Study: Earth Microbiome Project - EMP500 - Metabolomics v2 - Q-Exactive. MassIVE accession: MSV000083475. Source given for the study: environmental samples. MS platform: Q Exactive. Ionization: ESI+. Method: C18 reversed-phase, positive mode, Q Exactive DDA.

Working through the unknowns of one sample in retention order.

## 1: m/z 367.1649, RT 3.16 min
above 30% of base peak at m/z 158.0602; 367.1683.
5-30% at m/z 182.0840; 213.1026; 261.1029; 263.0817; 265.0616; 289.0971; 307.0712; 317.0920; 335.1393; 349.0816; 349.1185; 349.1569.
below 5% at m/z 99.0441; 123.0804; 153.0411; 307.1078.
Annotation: Mass differences fit CH4O to 335.1393. Candidate ion formulas, none certain: C21H23N2O4+ (score 0.72, explains 67%). Top candidate: [M+H]+ of C21H22N2O4. If C21H23N2O4+: peaks explained: 335.1393 C20H19N2O3+, 307.1078 C18H15N2O3+, 289.0971 C18H13N2O2+, 265.0616 C15H9N2O3+, 263.0817 C16H11N2O2+, 261.1029 C17H13N2O+, 213.1026 C13H13N2O+, 158.0602 C10H8NO+, 123.0804 C8H11O+, 99.0441 C5H7O2+.

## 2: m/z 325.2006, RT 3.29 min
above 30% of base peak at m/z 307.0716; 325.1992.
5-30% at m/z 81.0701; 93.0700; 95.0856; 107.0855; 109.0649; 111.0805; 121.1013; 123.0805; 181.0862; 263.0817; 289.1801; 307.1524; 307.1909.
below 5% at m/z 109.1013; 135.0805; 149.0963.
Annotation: Composition C18H29O5+; not identified further. Another ion of the same compound would help confirm this. (p = 0.94).
Peaks:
81.0701: C6H9+
93.0700: C7H9+
95.0856: C7H11+
107.0855: C8H11+
109.0649: C7H9O+
109.1013: C8H13+
111.0805: C7H11O+
123.0805: C8H11O+
135.0805: C9H11O+
149.0963: C10H13O+
181.0862: C10H13O3+
289.1801: C18H25O3+ (loss of 2 H2O)
307.1909: C18H27O4+ (loss of H2O)
325.1992: C18H29O5+ precursor

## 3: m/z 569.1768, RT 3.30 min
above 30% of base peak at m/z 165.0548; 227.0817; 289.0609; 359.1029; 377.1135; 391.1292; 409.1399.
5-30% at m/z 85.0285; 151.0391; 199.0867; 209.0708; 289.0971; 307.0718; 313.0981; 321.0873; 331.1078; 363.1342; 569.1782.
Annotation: Likely formula C28H28N2O11 ([M+H]+, ion C28H29N2O11+). (p = 0.76).
Peaks:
85.0285: C4H5O2+
151.0391: C8H7O3+
165.0548: C9H9O3+
199.0867: C12H11N2O+
209.0708: C13H9N2O+
227.0817: C13H11N2O2+
289.0609: C17H9N2O3+
289.0971: C18H13N2O2+
307.0718: C17H11N2O4+
313.0981: C20H13N2O2+
321.0873: C18H13N2O4+
331.1078: C20H15N2O3+
359.1029: C21H15N2O4+
363.1342: C21H19N2O4+
377.1135: C21H17N2O5+
391.1292: C22H19N2O5+
409.1399: C22H21N2O6+
569.1782: C28H29N2O11+ precursor
Structure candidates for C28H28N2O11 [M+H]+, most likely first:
COc1cc(OC2OC(O)(CO)C(O)C(O)C2O)c2c(c1)C(=O)c1cc(CCc3ccc(N)nc3)cc(O)c1C2=O: 15%
not listed: 85%

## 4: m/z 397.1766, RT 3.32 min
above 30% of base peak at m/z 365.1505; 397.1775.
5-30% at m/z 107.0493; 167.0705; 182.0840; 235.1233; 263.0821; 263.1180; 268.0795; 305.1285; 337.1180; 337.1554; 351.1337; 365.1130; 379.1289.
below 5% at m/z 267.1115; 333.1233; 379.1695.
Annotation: Tentative composition C22H25N2O5+. (p = 0.69).
Peaks:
107.0493: C7H7O+
167.0705: C9H11O3+
182.0840: C12H10N2+•
235.1233: C16H15N2+
263.0821: C16H11N2O2+
263.1180: C17H15N2O+
305.1285: C19H17N2O2+ (loss of C3H8O3)
333.1233: C20H17N2O3+ (loss of C2H8O2)
337.1180: C19H17N2O4+ (loss of C3H8O)
337.1554: C20H21N2O3+ (loss of C2H4O2)
351.1337: C20H19N2O4+ (loss of C2H6O)
365.1505: C21H21N2O4+ (loss of CH4O)
397.1775: C22H25N2O5+ precursor

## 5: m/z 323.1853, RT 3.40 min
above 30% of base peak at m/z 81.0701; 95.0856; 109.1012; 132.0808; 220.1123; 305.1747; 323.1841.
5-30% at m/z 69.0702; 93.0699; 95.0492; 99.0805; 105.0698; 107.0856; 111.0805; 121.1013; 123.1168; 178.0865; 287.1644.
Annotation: Tentative composition C18H27O5+. (p = 0.66).
Peaks:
69.0702: C5H9+
81.0701: C6H9+
93.0699: C7H9+
95.0492: C6H7O+
95.0856: C7H11+
99.0805: C6H11O+
105.0698: C8H9+
107.0856: C8H11+
109.1012: C8H13+
111.0805: C7H11O+
123.1168: C9H15+
287.1644: C18H23O3+ (loss of 2 H2O)
305.1747: C18H25O4+ (loss of H2O)
323.1841: C18H27O5+ precursor

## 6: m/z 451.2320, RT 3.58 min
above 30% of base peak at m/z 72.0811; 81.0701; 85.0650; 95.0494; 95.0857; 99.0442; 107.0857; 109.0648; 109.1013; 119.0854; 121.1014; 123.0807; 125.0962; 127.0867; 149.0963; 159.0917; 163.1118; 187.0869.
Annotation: Small ions: 163.1118 C11H15O+, 159.0917 C10H11N2+, 149.0963 C10H13O+, 127.0867 C6H11N2O+, 125.0962 C8H13O+, 123.0807 C8H11O+, 119.0854 C9H11+, 109.1013 C8H13+, 109.0648 C7H9O+, 107.0857 C8H11+, 99.0442 C5H7O2+, 95.0857 C7H11+, 95.0494 C6H7O+, 85.0650 C5H9O+, 81.0701 C6H9+, 72.0811 C4H10N+.

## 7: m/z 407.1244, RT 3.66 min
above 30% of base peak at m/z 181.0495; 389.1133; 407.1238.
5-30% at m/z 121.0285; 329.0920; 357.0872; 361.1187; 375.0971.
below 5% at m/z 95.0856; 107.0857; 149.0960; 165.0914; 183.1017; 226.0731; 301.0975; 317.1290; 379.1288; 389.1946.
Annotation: Likely formula C22H18N2O6 ([M+H]+, ion C22H19N2O6+). (p = 0.79).
Peaks:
121.0285: C7H5O2+
181.0495: C9H9O4+
317.1290: C20H17N2O2+ (loss of C2H2O4)
329.0920: C20H13N2O3+ (loss of C2H6O3)
357.0872: C21H13N2O4+ (loss of CH6O2)
361.1187: C21H17N2O4+ (loss of CH2O2)
375.0971: C21H15N2O5+ (loss of CH4O)
379.1288: C21H19N2O5+ (loss of CO)
389.1133: C22H17N2O5+ (loss of H2O)
407.1238: C22H19N2O6+ precursor

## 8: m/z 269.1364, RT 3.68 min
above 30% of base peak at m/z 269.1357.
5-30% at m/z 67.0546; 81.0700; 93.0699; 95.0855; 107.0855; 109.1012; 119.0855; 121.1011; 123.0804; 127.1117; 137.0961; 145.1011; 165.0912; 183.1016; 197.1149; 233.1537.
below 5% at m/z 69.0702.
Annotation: Tentative composition C12H22NaO5+. Another ion of the same compound would help confirm this. (p = 0.69).
Peaks:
67.0546: C5H7+
69.0702: C5H9+
81.0700: C6H9+
93.0699: C7H9+
95.0855: C7H11+
107.0855: C8H11+
109.1012: C8H13+
119.0855: C9H11+
123.0804: C8H11O+
127.1117: C8H15O+
137.0961: C9H13O+
165.0912: C10H13O2+
183.1016: C10H15O3+ (loss of C2H7NaO2)
197.1149: C9H18NaO3+ (loss of C3H4O2)
269.1357: C12H22NaO5+ precursor

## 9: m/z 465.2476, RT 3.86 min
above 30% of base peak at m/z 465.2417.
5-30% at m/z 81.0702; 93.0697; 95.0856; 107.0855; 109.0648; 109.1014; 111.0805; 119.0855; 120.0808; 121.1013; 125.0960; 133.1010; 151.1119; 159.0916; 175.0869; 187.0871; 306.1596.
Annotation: Small ions: 159.0916 C10H11N2+, 151.1119 C10H15O+, 125.0960 C8H13O+, 120.0808 C8H10N+, 119.0855 C9H11+, 111.0805 C7H11O+, 109.1014 C8H13+, 109.0648 C7H9O+, 107.0855 C8H11+, 95.0856 C7H11+, 93.0697 C7H9+, 81.0702 C6H9+.

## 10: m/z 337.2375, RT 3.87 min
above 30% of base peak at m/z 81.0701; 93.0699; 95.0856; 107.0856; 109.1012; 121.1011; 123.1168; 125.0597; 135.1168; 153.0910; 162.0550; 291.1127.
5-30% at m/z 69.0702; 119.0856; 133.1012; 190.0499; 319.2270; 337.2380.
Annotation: Composition C20H33O4+; not identified further. (p = 1.00).
Peaks:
69.0702: C5H9+
81.0701: C6H9+
93.0699: C7H9+
95.0856: C7H11+
107.0856: C8H11+
109.1012: C8H13+
119.0856: C9H11+
123.1168: C9H15+
125.0597: C7H9O2+
153.0910: C9H13O2+
319.2270: C20H31O3+ (loss of H2O)
337.2380: C20H33O4+ precursor

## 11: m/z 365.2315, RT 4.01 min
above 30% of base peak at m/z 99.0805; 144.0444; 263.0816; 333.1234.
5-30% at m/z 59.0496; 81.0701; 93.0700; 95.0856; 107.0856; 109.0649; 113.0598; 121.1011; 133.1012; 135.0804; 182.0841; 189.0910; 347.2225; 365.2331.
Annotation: Tentative composition C21H33O5+. (p = 0.64).
Peaks:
59.0496: C3H7O+
81.0701: C6H9+
93.0700: C7H9+
95.0856: C7H11+
99.0805: C6H11O+
107.0856: C8H11+
109.0649: C7H9O+
113.0598: C6H9O2+
135.0804: C9H11O+
189.0910: C12H13O2+
347.2225: C21H31O4+ (loss of H2O)
365.2331: C21H33O5+ precursor

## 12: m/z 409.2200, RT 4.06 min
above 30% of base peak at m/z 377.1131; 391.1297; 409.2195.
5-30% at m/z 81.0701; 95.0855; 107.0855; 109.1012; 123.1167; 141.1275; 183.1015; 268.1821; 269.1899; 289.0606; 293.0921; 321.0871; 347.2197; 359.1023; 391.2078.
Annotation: Tentative composition C20H34NaO7+. Another ion of the same compound would help confirm this. (p = 0.77).
Peaks:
81.0701: C6H9+
95.0855: C7H11+
107.0855: C8H11+
109.1012: C8H13+
123.1167: C9H15+
141.1275: C9H17O+
183.1015: C10H15O3+
268.1821: C19H24O+•
269.1899: C19H25O+
347.2197: C19H32NaO4+ (loss of CH2O3)
409.2195: C20H34NaO7+ precursor

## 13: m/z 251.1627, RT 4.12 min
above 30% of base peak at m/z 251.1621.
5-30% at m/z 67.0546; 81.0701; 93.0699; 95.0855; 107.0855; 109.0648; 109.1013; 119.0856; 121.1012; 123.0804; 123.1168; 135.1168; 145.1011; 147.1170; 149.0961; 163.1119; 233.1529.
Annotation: Mass differences fit H2O to 233.1529. Small ions: 163.1119 C11H15O+, 149.0961 C10H13O+, 123.1168 C9H15+, 123.0804 C8H11O+, 119.0856 C9H11+, 109.1013 C8H13+, 109.0648 C7H9O+, 107.0855 C8H11+, 95.0855 C7H11+, 93.0699 C7H9+, 81.0701 C6H9+, 67.0546 C5H7+.

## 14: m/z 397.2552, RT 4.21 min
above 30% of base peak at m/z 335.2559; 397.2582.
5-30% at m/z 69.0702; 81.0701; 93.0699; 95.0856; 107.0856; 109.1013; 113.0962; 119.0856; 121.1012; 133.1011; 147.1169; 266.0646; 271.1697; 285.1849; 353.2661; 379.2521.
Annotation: Mass differences fit CO2 to 353.2661. Small ions: 119.0856 C9H11+, 113.0962 C7H13O+, 109.1013 C8H13+, 107.0856 C8H11+, 95.0856 C7H11+, 93.0699 C7H9+, 81.0701 C6H9+, 69.0702 C5H9+.

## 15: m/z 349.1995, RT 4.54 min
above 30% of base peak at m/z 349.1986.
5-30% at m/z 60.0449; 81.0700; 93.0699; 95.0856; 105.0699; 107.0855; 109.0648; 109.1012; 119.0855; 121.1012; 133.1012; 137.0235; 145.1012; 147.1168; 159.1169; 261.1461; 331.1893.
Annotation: Tentative composition C18H30NaO5+. This spectrum alone may not be enough to confirm it. (p = 0.54).
Peaks:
81.0700: C6H9+
93.0699: C7H9+
95.0856: C7H11+
105.0699: C8H9+
107.0855: C8H11+
109.0648: C7H9O+
109.1012: C8H13+
119.0855: C9H11+
137.0235: C7H5O3+
159.1169: C12H15+
261.1461: C14H22NaO3+ (loss of C4H8O2)
349.1986: C18H30NaO5+ precursor

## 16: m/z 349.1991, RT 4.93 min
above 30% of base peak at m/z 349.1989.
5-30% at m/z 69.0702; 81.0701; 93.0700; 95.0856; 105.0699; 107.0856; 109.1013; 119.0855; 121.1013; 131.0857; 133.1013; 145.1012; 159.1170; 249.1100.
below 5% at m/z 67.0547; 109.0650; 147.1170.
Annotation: Tentative composition C18H30NaO5+. This scan alone may not settle the call. (p = 0.78).
Peaks:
67.0547: C5H7+
69.0702: C5H9+
81.0701: C6H9+
93.0700: C7H9+
95.0856: C7H11+
105.0699: C8H9+
107.0856: C8H11+
109.0650: C7H9O+
109.1013: C8H13+
119.0855: C9H11+
131.0857: C10H11+
159.1170: C12H15+
249.1100: C12H18NaO4+
349.1989: C18H30NaO5+ precursor

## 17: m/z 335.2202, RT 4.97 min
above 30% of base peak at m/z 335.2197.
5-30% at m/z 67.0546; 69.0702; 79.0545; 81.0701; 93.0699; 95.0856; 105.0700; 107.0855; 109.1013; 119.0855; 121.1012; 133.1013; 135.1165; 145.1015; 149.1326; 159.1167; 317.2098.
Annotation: Mass differences fit H2O to 317.2098. Small ions: 159.1167 C12H15+, 149.1326 C11H17+, 119.0855 C9H11+, 109.1013 C8H13+, 107.0855 C8H11+, 105.0700 C8H9+, 95.0856 C7H11+, 93.0699 C7H9+, 81.0701 C6H9+, 79.0545 C6H7+, 69.0702 C5H9+, 67.0546 C5H7+. Candidate ion formulas, none certain: C18H32NaO4+ (score 0.23, explains 100%).

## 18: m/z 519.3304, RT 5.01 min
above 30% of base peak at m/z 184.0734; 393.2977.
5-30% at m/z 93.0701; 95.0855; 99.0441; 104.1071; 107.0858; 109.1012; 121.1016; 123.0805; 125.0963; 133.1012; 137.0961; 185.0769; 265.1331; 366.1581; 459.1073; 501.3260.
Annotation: Small ions: 137.0961 C9H13O+, 125.0963 C8H13O+, 123.0805 C8H11O+, 109.1012 C8H13+, 107.0858 C8H11+, 104.1071 C5H14NO+, 99.0441 C5H7O2+, 95.0855 C7H11+, 93.0701 C7H9+.

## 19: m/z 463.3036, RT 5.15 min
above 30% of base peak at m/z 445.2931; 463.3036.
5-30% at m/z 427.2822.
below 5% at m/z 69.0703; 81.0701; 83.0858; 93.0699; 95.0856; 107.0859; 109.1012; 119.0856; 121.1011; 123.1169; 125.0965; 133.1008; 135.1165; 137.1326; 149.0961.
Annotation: Tentative composition C25H44NaO6+. (p = 0.57).
Peaks:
69.0703: C5H9+
81.0701: C6H9+
93.0699: C7H9+
95.0856: C7H11+
107.0859: C8H11+
109.1012: C8H13+
125.0965: C8H13O+
137.1326: C10H17+
445.2931: C25H42NaO5+ (loss of H2O)
463.3036: C25H44NaO6+ precursor

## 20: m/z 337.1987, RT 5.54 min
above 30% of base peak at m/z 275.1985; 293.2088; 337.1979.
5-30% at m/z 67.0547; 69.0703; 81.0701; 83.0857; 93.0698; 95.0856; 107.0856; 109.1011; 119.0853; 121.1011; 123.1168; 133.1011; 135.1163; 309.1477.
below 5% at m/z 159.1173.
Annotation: Tentative composition C17H30NaO5+. (p = 0.55).
Peaks:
67.0547: C5H7+
69.0703: C5H9+
81.0701: C6H9+
83.0857: C6H11+
93.0698: C7H9+
95.0856: C7H11+
107.0856: C8H11+
109.1011: C8H13+
119.0853: C9H11+
123.1168: C9H15+
159.1173: C12H15+
275.1985: C16H28NaO2+ (loss of CH2O3)
293.2088: C16H30NaO3+ (loss of CO2)
337.1979: C17H30NaO5+ precursor

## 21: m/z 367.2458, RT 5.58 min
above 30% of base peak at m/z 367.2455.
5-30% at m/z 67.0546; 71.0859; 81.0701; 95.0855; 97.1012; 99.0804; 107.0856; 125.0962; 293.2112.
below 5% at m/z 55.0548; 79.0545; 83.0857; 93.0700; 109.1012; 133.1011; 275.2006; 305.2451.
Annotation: Tentative composition C19H36NaO5+. Another ion of the same compound would help confirm this. (p = 0.70).
Peaks:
55.0548: C4H7+
67.0546: C5H7+
71.0859: C5H11+
79.0545: C6H7+
81.0701: C6H9+
83.0857: C6H11+
93.0700: C7H9+
95.0855: C7H11+
97.1012: C7H13+
99.0804: C6H11O+
107.0856: C8H11+
109.1012: C8H13+
125.0962: C8H13O+
275.2006: C18H27O2+ (loss of CH9NaO3)
293.2112: C18H29O3+ (loss of CH7NaO2)
305.2451: C18H34NaO2+ (loss of CH2O3)
367.2455: C19H36NaO5+ precursor

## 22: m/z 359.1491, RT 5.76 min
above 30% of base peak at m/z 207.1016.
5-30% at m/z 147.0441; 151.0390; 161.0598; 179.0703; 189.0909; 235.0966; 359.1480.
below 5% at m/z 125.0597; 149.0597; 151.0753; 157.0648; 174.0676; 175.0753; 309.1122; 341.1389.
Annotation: [M+H]+ of C20H22O6; a weak lead is COc1cc(C(=O)C(C)C(C)C(=O)c2ccc(O)c(OC)c2)ccc1O or something close to it. (p = 0.51).
Peaks:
125.0597: C7H9O2+
147.0441: C9H7O2+
151.0390: C8H7O3+
151.0753: C9H11O2+
161.0598: C10H9O2+
179.0703: C10H11O3+
189.0909: C12H13O2+
207.1016: C12H15O3+
235.0966: C13H15O4+
309.1122: C19H17O4+ (loss of CH6O2)
359.1480: C20H23O6+ precursor
Structure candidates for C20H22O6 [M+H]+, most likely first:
COc1cc(C(=O)C(C)C(C)C(=O)c2ccc(O)c(OC)c2)ccc1O: 31%
COc1cc(C(=O)C2COC(c3ccc(O)c(OC)c3)C2C)ccc1O: 3%
not listed: 66%

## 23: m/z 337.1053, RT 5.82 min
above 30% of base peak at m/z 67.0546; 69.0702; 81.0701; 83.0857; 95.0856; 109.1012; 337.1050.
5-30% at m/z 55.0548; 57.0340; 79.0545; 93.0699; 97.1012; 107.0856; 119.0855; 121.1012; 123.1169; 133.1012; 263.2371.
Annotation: Likely formula C18H18O5 ([M+Na]+, ion C18H18NaO5+). (p = 0.77).
Peaks:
55.0548: C4H7+
57.0340: C3H5O+
67.0546: C5H7+
69.0702: C5H9+
79.0545: C6H7+
81.0701: C6H9+
83.0857: C6H11+
93.0699: C7H9+
95.0856: C7H11+
97.1012: C7H13+
107.0856: C8H11+
109.1012: C8H13+
119.0855: C9H11+
337.1050: C18H18NaO5+ precursor

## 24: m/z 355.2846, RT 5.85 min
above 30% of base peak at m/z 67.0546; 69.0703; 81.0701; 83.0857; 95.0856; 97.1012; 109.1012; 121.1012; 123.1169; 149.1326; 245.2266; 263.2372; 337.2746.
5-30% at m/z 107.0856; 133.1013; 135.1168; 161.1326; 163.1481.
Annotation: Likely formula C21H38O4 ([M+H]+, ion C21H39O4+). (p = 0.97).
Peaks:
67.0546: C5H7+
69.0703: C5H9+
81.0701: C6H9+
83.0857: C6H11+
95.0856: C7H11+
97.1012: C7H13+
107.0856: C8H11+
109.1012: C8H13+
123.1169: C9H15+
149.1326: C11H17+
161.1326: C12H17+
163.1481: C12H19+
245.2266: C18H29+
263.2372: C18H31O+ (loss of C3H8O3)
337.2746: C21H37O3+ (loss of H2O)

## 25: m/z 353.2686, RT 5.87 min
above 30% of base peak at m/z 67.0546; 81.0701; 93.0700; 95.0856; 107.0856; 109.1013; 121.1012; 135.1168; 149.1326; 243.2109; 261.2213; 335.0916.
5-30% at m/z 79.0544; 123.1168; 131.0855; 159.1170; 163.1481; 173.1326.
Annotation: A weak lead: MG 18:3, C21H36O4, [M+H]+. (p = 0.57).
Peaks:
67.0546: C5H7+
79.0544: C6H7+
81.0701: C6H9+
93.0700: C7H9+
95.0856: C7H11+
107.0856: C8H11+
109.1013: C8H13+
123.1168: C9H15+
131.0855: C10H11+
149.1326: C11H17+
159.1170: C12H15+
163.1481: C12H19+
173.1326: C13H17+
243.2109: C18H27+
261.2213: C18H29O+ (loss of C3H8O3)
